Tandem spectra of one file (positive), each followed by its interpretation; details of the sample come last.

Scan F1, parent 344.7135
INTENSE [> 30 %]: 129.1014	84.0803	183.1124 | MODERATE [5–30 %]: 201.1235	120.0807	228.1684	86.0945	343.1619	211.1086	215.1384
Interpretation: Small ions: 120.0807 C8H10N+, 84.0803 C5H10N+. Often a marker: 120.0807 (phenylalanine immonium), 84.0803 (lysine or pipecolate immonium); isomers are possible. No confident formula. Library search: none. It comes off at 2.3 min.

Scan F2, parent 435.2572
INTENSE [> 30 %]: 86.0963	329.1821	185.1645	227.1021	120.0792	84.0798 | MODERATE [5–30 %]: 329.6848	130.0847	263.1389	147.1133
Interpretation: Small ions: 86.0963 C5H12N+, 84.0798 C5H10N+. Often a marker: 86.0963 (leucine or isoleucine immonium), 84.0798 (lysine or pipecolate immonium); isomers are possible. No confident formula. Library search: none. It comes off at 2.4 min.

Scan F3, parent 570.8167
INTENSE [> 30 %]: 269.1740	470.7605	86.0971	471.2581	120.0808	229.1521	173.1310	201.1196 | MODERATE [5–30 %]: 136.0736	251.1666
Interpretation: Small ions: 120.0808 C8H10N+, 86.0971 C5H12N+. Often a marker: 120.0808 (phenylalanine immonium), 86.0971 (leucine or isoleucine immonium); isomers are possible. No confident formula. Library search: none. It comes off at 2.3 min.

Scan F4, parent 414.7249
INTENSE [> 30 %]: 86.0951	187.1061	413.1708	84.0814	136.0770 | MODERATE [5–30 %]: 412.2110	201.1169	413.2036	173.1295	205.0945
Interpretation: Small ions: 86.0951 C5H12N+, 84.0814 C5H10N+. Often a marker: 86.0951 (leucine or isoleucine immonium), 84.0814 (lysine or pipecolate immonium); isomers are possible. No confident formula. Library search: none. It comes off at 2.3 min.

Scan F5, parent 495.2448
INTENSE [> 30 %]: 277.1167 [C14H17N2O4+]	120.0798 [C8H10N+]	201.1233 [C9H17N2O3+]	183.1116 [C9H15N2O2+]	166.0872 | MODERATE [5–30 %]: 102.0532	313.1533 [C18H21N2O3+ (C5H14N2O5 lost)]	84.0814 [C5H10N+]	86.0956 [C5H12N+]	312.1537 [C14H22N3O5+ (C9H13NO3 lost)]
Interpretation: Best ion formula, uncertain: C23H35N4O8+. (p = 0.58). It comes off at 2.4 min.

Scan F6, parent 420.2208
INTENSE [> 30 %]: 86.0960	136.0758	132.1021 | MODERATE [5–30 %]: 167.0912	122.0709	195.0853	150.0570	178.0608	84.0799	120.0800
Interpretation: Small ions: 136.0758 C8H10NO+, 132.1021 C6H14NO2+, 120.0800 C8H10N+, 86.0960 C5H12N+, 84.0799 C5H10N+. Often a marker: 136.0758 (tyrosine immonium), 120.0800 (phenylalanine immonium), 86.0960 (leucine or isoleucine immonium); isomers are possible. No confident formula. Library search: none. It comes off at 2.4 min.

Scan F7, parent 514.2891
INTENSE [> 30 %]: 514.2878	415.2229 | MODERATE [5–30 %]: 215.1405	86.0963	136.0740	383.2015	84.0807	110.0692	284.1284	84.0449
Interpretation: Small ions: 86.0963 C5H12N+, 84.0807 C5H10N+, 84.0449 C4H6NO+. Often a marker: 86.0963 (leucine or isoleucine immonium), 84.0807 (lysine or pipecolate immonium), 84.0449 (glutamate or glutamine fragment); isomers are possible. No confident formula. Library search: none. It comes off at 2.4 min.

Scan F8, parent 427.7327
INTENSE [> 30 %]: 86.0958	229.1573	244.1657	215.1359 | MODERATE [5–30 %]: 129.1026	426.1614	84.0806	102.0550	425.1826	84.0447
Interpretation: Small ions: 129.1026 C6H13N2O+, 102.0550 C4H8NO2+, 86.0958 C5H12N+, 84.0806 C5H10N+, 84.0447 C4H6NO+. Often a marker: 84.0806 (lysine or pipecolate immonium), 84.0447 (glutamate or glutamine fragment); isomers are possible. No confident formula. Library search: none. It comes off at 2.4 min.

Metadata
Source: Homo sapiens
Mass spectrometer: maXis
Method: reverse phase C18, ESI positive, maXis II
Material: feces
Clinical group: healthy
Extract: methanol-water (1:1)
Dataset: twin study
